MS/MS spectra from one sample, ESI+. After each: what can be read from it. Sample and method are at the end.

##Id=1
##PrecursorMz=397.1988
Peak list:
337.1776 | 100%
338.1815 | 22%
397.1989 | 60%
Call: Tentative composition C22H30NaO5+. tR 6.4 min.
Fragment ions: 337.1776 C20H26NaO3+ (loss of C2H4O2); 397.1989 C22H30NaO5+ (precursor)

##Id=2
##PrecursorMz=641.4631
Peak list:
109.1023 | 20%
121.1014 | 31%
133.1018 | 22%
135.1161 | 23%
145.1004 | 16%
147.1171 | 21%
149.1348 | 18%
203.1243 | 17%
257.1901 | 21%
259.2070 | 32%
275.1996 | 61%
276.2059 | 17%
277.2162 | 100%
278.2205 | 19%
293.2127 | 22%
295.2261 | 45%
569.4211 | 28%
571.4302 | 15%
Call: Fragments with one fitting formula: 147.1171 C11H15+, 133.1018 C10H13+, 121.1014 C9H13+. No confident formula. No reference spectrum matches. tR 6.5 min.

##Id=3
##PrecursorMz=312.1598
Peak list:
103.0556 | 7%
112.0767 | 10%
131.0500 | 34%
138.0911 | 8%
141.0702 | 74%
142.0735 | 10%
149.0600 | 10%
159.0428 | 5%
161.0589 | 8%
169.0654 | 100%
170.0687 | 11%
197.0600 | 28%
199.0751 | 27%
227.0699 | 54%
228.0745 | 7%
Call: [M+H]+ of C19H21NO3, probably Piperettine, O=C(C=CC=CC=Cc1ccc2c(c1)OCO2)N1CCCCC1. tR 6.5 min.
Ranked candidates for C19H21NO3 [M+H]+: Piperettine, O=C(C=CC=CC=Cc1ccc2c(c1)OCO2)N1CCCCC1: 0.71; none of these: 0.29
Fragment ions: 112.0767 C6H10NO+; 131.0500 C9H7O+; 138.0911 C8H12NO+; 141.0702 C11H9+; 149.0600 C9H9O2+; 161.0589 C10H9O2+; 169.0654 C12H9O+; 197.0600 C13H9O2+; 199.0751 C13H11O2+; 227.0699 C14H11O3+ (loss of C5H11N)

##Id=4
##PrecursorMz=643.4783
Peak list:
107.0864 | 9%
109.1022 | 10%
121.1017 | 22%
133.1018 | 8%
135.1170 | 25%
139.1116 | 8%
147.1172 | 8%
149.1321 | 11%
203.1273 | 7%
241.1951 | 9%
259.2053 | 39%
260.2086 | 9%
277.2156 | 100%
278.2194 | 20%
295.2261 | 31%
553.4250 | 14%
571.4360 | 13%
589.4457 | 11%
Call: Likely formula C36H66O9 ([M+H]+, ion C36H67O9+). tR 6.6 min.
Fragment ions: 107.0864 C8H11+; 109.1022 C8H13+; 121.1017 C9H13+; 133.1018 C10H13+; 135.1170 C10H15+; 139.1116 C9H15O+; 147.1172 C11H15+; 149.1321 C11H17+; 203.1273 C10H19O4+; 241.1951 C18H25+; 259.2053 C18H27O+; 277.2156 C18H29O2+; 295.2261 C18H31O3+; 553.4250 C36H57O4+ (loss of H10O5); 571.4360 C36H59O5+ (loss of H8O4); 589.4457 C36H61O6+ (loss of 3 H2O)

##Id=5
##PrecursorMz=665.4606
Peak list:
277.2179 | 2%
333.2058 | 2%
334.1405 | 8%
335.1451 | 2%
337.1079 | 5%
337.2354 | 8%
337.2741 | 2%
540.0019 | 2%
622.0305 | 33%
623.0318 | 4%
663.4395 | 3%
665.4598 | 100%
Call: Tentative composition C36H66NaO9+. Another ion of the same compound would help confirm this. tR 6.6 min.

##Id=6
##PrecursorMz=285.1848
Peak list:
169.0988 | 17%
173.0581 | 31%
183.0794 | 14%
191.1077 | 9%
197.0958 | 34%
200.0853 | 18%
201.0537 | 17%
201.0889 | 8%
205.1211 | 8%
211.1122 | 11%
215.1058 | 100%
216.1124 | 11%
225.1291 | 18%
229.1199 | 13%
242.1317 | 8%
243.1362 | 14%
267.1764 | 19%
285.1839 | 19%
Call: Tentative composition C19H25O2+. The call may need more than this one scan. tR 6.6 min.

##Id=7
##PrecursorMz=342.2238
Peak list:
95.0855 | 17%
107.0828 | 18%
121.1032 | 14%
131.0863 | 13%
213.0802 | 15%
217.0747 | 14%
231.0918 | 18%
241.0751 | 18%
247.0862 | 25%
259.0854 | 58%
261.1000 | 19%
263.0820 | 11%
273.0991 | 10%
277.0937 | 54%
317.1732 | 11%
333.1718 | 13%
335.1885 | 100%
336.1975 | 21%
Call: Fragments with one fitting formula: 95.0855 C7H11+. No confident formula. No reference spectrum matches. tR 6.8 min.

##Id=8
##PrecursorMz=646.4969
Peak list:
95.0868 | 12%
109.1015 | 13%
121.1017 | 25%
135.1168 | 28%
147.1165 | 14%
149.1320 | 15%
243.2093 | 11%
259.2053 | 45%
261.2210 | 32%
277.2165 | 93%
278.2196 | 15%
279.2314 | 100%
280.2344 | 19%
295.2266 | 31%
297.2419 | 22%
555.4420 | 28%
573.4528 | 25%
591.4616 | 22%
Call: Fragments with one fitting formula: 149.1320 C11H17+, 147.1165 C11H15+, 135.1168 C10H15+, 121.1017 C9H13+, 109.1015 C8H13+. No confident formula. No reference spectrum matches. tR 6.8 min.

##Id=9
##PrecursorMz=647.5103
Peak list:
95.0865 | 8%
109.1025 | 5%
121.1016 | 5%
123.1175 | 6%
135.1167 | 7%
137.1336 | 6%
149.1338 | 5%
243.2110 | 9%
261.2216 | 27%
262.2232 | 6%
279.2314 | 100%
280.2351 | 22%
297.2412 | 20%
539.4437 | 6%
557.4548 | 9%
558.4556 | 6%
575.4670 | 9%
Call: Tentative composition C36H71O9+. tR 6.9 min.
Fragment ions: 95.0865 C7H11+; 121.1016 C9H13+; 123.1175 C9H15+; 135.1167 C10H15+; 243.2110 C18H27+; 261.2216 C18H29O+; 279.2314 C18H31O2+; 557.4548 C36H61O4+ (loss of H10O5); 575.4670 C36H63O5+ (loss of H8O4)

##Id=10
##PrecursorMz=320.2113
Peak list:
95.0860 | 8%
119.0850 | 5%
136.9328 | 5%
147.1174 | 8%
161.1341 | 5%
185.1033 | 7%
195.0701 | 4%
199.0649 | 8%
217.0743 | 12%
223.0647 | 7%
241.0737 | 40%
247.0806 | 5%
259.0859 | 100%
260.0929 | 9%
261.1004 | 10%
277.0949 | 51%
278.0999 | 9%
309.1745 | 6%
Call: Fragments with one fitting formula: 147.1174 C11H15+, 95.0860 C7H11+. No confident formula. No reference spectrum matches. tR 7.0 min.

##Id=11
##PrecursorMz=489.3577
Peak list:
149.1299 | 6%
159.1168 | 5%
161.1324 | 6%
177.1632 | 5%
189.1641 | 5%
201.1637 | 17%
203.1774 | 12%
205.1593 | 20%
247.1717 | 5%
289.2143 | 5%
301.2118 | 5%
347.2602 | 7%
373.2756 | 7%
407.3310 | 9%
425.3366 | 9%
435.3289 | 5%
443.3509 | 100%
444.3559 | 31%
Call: [M+H]+ of C30H48O5; a weak lead is Asiatic Acid, CC1CCC2(C(=O)O)CCC3(C)C(=CCC4C5(C)CC(O)C(O)C(C)(CO)C5CCC43C)C2C1C or something close to it. tR 7.0 min.
Ranked candidates for C30H48O5 [M+H]+: Asiatic Acid, CC1CCC2(C(=O)O)CCC3(C)C(=CCC4C5(C)CC(O)C(O)C(C)(CO)C5CCC43C)C2C1C: 0.27; bayogenin, CC1(C)CCC2(C(=O)O)CCC3(C)C(=CCC4C5(C)CC(O)C(O)C(C)(CO)C5CCC43C)C2C1: 0.22; euscaphic acid, CC1CCC2(C(=O)O)CCC3(C)C(=CCC4C5(C)CC(O)C(O)C(C)(C)C5CCC43C)C2C1(C)O: 0.17; CC1C(O)CC2(C(=O)O)CCC3(C)C(=CCC4C5(C)CC(O)C(O)C(C)(C)C5CCC43C)C2C1C: 0.04; none of these: 0.30
Fragment ions: 159.1168 C12H15+; 161.1324 C12H17+; 177.1632 C13H21+; 189.1641 C14H21+; 201.1637 C15H21+; 205.1593 C14H21O+; 407.3310 C29H43O+ (loss of CH6O4); 443.3509 C29H47O3+ (loss of CH2O2)

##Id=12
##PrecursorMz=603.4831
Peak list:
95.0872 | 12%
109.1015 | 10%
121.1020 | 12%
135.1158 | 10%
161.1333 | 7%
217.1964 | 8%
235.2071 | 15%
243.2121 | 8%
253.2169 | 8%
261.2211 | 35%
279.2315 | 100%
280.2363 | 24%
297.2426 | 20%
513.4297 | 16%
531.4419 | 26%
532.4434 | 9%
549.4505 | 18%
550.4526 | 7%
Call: Likely formula C34H66O8 ([M+H]+, ion C34H67O8+). tR 7.1 min.
Fragment ions: 109.1015 C8H13+; 121.1020 C9H13+; 161.1333 C12H17+; 253.2169 C16H29O2+; 261.2211 C18H29O+; 279.2315 C18H31O2+; 297.2426 C18H33O3+; 513.4297 C34H57O3+ (loss of H10O5); 531.4419 C34H59O4+ (loss of H8O4); 549.4505 C34H61O5+ (loss of 3 H2O)

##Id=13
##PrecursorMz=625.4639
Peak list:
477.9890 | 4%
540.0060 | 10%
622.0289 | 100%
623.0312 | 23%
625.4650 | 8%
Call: Tentative composition C34H66NaO8+. Another ion of the same compound would help confirm this. Much of the strong signal is not assigned to this ion. tR 7.2 min.

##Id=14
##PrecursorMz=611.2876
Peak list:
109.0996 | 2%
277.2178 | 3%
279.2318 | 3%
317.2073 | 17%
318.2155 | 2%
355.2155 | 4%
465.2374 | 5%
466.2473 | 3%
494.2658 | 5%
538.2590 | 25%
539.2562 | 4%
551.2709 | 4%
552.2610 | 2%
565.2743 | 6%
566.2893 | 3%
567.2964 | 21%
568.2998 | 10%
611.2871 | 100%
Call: Tentative composition C35H39N4O6+. tR 7.3 min.
Ranked candidates for C35H38N4O6 [M+H]+: CCC1c2cc3[nH]c4c(c3C)C(=O)C(C(=O)O)c4c3nc(cc4[nH]c(cc(n2)C1C)c(C(C)=O)c4C)C(C)C3CCC(=O)OC: 0.08; C=Cc1c(C)c2cc3nc(c(CC(=O)OC)c4nc(cc5[nH]c(cc1[nH]2)c(C)c5CC)C(C)=C4C(=O)O)C(CCC(=O)O)C3C: 0.07; C=CC1=C(C)C(C=c2[nH]c(=Cc3[nH]c(C=C4NC(=O)C(C)=C4C=C)c(C)c3CCC(=O)OC)c(CCC(=O)OC)c2C)=NC1=O: 0.06; none of these: 0.79
Fragment ions: 317.2073 C15H29N2O5+; 355.2155 C22H29NO3+•; 465.2374 C27H33N2O5+; 466.2473 C27H34N2O5+•; 538.2590 C34H36NO5+ (loss of CH3N3O); 566.2893 C34H38N4O4+•; 567.2964 C34H39N4O4+ (loss of CO2); 611.2871 C35H39N4O6+ (precursor)

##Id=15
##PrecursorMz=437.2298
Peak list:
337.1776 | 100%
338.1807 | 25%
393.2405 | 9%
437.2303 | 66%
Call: Tentative composition C25H34NaO5+. tR 7.4 min.
Fragment ions: 337.1776 C20H26NaO3+; 393.2405 C24H34NaO3+ (loss of CO2); 437.2303 C25H34NaO5+ (precursor)

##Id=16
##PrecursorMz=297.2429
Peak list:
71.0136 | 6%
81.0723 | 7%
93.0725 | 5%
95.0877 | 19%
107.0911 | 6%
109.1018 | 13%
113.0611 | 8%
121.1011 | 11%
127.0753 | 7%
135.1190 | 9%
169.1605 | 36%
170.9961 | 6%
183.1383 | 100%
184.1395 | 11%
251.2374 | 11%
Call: A weak lead: FA 18:2;O, C18H32O3, [M+H]+. A better scan would help confirm this. tR 7.6 min.
Fragment ions: 71.0136 C3H3O2+; 109.1018 C8H13+; 121.1011 C9H13+; 127.0753 C7H11O2+; 183.1383 C11H19O2+; 251.2374 C17H31O+ (loss of CH2O2)

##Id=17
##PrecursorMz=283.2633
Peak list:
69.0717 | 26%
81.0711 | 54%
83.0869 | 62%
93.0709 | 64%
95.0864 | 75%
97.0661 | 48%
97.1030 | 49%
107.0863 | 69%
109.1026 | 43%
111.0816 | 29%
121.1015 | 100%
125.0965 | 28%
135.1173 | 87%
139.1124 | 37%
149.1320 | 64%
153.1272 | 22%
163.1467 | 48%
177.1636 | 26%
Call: Fragments with one fitting formula: 153.1272 C10H17O+, 125.0965 C8H13O+. No confident formula. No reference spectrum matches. tR 7.7 min.

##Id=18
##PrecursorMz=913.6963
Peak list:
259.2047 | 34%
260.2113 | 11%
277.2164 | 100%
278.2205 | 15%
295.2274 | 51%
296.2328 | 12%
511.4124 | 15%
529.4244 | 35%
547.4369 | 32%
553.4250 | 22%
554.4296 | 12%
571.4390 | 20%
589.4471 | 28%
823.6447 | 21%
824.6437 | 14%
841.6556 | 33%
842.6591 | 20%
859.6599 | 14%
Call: No confident formula. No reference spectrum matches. tR 8.0 min.

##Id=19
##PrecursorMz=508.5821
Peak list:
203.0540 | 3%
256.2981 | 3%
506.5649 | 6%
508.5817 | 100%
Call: The ion is C35H74N+. tR 9.6 min.

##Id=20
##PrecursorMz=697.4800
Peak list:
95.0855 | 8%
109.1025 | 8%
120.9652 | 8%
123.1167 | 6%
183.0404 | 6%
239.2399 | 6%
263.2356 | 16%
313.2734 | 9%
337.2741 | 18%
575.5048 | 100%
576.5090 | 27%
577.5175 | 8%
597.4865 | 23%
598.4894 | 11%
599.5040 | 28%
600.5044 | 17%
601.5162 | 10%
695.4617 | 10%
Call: Likely formula C39H69O8P ([M+H]+, ion C39H70O8P+). tR 10.0 min.
Fragment ions: 95.0855 C7H11+; 123.1167 C9H15+; 313.2734 C19H37O3+; 337.2741 C21H37O3+; 575.5048 C37H67O4+; 577.5175 C37H69O4+; 597.4865 C39H65O4+ (loss of H5O4P); 599.5040 C39H67O4+ (loss of H3PO4)

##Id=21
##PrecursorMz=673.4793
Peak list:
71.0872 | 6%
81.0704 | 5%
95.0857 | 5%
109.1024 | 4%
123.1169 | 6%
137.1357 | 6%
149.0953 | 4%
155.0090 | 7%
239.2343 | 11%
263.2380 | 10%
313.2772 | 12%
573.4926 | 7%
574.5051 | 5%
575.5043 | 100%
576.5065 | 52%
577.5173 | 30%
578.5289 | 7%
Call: Fragments with one fitting formula: 123.1169 C9H15+, 95.0857 C7H11+, 81.0704 C6H9+. No confident formula. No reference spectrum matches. tR 10.1 min.

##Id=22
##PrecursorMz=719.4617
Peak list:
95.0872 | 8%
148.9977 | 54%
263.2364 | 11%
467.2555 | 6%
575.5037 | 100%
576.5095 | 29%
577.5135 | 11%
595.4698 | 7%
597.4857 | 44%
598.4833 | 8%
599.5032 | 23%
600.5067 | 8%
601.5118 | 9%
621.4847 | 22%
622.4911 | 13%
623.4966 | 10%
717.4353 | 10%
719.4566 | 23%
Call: Likely formula C39H69O8P ([M+Na]+, ion C39H69NaO8P+). tR 10.2 min.
Fragment ions: 148.9977 C2H7NaO4P+; 263.2364 C18H31O+; 467.2555 C25H40O6P+; 575.5037 C37H67O4+; 595.4698 C37H64NaO4+; 597.4857 C37H66NaO4+; 599.5032 C37H68NaO4+; 621.4847 C39H66NaO4+ (loss of H3PO4); 719.4566 C39H69NaO8P+ (precursor)

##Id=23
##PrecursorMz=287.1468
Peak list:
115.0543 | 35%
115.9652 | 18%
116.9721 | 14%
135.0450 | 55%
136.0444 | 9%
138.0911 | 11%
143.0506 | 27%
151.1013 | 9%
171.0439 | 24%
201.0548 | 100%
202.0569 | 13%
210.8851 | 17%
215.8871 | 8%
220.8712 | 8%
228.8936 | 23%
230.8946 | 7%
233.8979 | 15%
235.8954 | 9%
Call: [M+H]+ of C17H19NO3; best candidate, uncertain: Piperine, O=C(C=CC=Cc1ccc2c(c1)OCO2)N1CCCCC1. The selected precursor is its M+1 isotope peak. tR 10.4 min.

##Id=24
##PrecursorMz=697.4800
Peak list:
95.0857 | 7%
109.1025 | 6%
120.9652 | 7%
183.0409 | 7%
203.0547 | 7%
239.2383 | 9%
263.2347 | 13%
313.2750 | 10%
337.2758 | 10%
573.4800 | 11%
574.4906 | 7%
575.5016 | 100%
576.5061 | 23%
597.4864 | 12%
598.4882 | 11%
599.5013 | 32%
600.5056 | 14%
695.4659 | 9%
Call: Likely formula C39H69O8P ([M+H]+, ion C39H70O8P+). tR 10.9 min.
Fragment ions: 95.0857 C7H11+; 183.0409 C5H12O5P+; 575.5016 C37H67O4+; 597.4864 C39H65O4+ (loss of H5O4P)

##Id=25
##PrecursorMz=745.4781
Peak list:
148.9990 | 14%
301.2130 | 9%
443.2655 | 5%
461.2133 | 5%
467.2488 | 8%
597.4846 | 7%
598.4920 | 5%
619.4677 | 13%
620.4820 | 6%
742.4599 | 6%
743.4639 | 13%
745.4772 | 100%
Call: [M+Na]+ of C41H71O8P; probably CCC=CCC=CCC=CCC=CCC=CCCCC(=O)OC(COC(=O)CCCCCCCCCCCCCCC)COP(=O)(O)OCC or a near isomer. tR 11.5 min.

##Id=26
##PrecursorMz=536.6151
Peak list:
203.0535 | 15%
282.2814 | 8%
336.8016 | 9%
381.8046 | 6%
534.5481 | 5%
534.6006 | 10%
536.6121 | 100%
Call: Tentative composition C37H78N+. tR 11.5 min.

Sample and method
Source given for the study: food metagenome
MS platform: maXis
Study design: A test dataset of diverse food samples (plant, meat, dairy, fish, processed foods) analysed by untargeted LC-MS/MS for a food ontology and metabolomics workshop. Each run is a different food item; no experimental intervention is designed.
Preparation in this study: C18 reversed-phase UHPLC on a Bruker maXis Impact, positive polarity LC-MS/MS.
Material: olive
Method: maXis Impact C18 RP-UHPLC positive mode
Setting: food
Dataset: GFOP CMI workshop test data
Tags: CMI workshop
